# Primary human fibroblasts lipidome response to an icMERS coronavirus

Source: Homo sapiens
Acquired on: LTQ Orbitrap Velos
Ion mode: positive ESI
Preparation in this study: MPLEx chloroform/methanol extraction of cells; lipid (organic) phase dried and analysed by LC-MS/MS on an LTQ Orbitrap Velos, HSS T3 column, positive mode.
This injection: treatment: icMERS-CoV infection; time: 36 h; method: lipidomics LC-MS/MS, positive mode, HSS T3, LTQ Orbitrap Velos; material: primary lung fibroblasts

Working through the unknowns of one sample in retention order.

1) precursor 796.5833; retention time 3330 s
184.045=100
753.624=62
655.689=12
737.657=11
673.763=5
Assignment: Tentative composition C45H83NO8P+. A better scan would help confirm this.

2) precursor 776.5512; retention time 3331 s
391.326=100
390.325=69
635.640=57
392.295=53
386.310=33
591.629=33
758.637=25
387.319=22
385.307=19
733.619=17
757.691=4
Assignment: Tentative composition C45H77NO7P+. What was isolated is the M+2 isotope of that ion.

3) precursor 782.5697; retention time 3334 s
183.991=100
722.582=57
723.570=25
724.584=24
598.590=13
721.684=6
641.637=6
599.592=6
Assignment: Tentative composition C44H81NO8P+. A better scan would help confirm this.

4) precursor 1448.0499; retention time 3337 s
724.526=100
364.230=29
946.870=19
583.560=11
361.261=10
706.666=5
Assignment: Composition C82H149N2O14P2+; not identified further. This ion alone may not settle the call. Some main peaks are unassigned, so the spectrum may be mixed.

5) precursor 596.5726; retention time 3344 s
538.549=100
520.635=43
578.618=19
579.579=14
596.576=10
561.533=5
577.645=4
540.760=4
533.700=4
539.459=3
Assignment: Likely inorganic or metal-containing ion. Estimated probability 0.65.

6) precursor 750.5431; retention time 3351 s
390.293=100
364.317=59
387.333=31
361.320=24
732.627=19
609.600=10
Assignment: Composition C43H77NO7P+; not identified further. Class: Glycerophospholipids. A better scan would help confirm this. Estimated probability 0.98.

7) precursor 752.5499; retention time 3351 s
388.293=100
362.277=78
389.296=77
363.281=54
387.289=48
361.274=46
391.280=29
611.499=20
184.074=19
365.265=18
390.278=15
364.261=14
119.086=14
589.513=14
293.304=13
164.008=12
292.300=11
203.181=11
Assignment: Tentative composition C43H77NO7P+. Class: Glycerophospholipids. What was isolated is the M+2 isotope of that ion. Estimated probability 0.85.

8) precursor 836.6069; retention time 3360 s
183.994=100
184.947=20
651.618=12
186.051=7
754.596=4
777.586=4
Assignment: Tentatively the lipid PC 40:6 (C48H84NO8P, [M+H]+). What was isolated is the M+2 isotope of that ion. Estimated probability 0.51.
